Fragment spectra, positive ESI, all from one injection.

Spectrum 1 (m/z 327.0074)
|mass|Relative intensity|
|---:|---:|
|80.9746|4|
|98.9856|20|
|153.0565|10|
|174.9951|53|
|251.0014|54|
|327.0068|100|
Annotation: The ion is C9H19Cl3O4P+. tR 1076 s.

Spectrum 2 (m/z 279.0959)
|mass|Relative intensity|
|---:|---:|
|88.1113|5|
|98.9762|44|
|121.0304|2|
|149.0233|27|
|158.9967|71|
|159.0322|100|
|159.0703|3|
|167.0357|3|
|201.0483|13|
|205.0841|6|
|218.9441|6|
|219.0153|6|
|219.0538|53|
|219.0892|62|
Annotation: Likely metal adduct ion. (p = 0.62). tR 857 s.

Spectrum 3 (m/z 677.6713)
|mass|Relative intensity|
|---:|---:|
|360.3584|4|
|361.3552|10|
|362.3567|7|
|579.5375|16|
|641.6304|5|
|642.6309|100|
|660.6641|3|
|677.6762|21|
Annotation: Likely inorganic or metal-containing ion. (p = 0.80). tR 546 s.

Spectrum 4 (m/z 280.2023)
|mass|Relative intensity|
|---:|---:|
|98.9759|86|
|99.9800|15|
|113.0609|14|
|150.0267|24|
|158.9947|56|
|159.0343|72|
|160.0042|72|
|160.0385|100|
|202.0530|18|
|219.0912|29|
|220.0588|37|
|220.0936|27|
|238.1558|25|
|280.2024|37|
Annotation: Mass differences fit C3H6 to 238.1558. By mass alone: 113.0609 C6H9O2+. tR 504 s.

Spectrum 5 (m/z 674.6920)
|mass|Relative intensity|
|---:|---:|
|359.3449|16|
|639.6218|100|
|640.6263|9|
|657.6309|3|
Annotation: Likely inorganic or metal-containing ion. (p = 0.80). tR 553 s.

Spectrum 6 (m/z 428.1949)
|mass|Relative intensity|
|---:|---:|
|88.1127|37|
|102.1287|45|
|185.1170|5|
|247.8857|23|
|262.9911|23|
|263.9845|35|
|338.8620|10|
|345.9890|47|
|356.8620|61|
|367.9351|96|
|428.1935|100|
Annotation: By mass alone: 102.1287 C6H16N+, 88.1127 C5H14N+. tR 889 s.

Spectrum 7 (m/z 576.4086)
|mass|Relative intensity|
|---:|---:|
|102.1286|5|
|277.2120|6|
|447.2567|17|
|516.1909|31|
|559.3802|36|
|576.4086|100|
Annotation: Tentative composition C30H58NO9+. The call may need more than this one scan. tR 726 s.

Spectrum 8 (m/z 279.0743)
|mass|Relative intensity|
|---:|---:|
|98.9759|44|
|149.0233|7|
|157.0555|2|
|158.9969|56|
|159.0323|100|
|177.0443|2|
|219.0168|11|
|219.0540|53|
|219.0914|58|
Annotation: Likely metal adduct ion. (p = 0.50). tR 1108 s.

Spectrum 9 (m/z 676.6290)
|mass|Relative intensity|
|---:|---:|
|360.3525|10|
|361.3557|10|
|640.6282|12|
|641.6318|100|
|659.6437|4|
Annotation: Likely inorganic or metal-containing ion. (p = 0.80). tR 554 s.

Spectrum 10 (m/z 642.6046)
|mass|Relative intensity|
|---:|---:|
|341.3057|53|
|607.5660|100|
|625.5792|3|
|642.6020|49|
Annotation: Tentative composition C39H80NO5+. tR 529 s.
Assigned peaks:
  642.6020 C39H80NO5+ (precursor)
  607.5660 C39H75O4+
  341.3057 C21H41O3+

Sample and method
Sample origin: Rattus norvegicus
Study design: Rats selectively bred for low (LCR) or high (HCR) running capacity were sampled at rest or after 10 minutes of exercise. Mitochondria isolated from gastrocnemius muscle were profiled by lipidomics-style LC-MS. The design compares exercise versus rest and the two lines.
This injection: run type: standard; material: lipid standards; method: positive mode
Title: Metabolomics Workbench ST000671 - GNPS - LCR/HCR rat mitochondrial study
Keywords: Metabolomics Workbench, ST000671, MS analysis
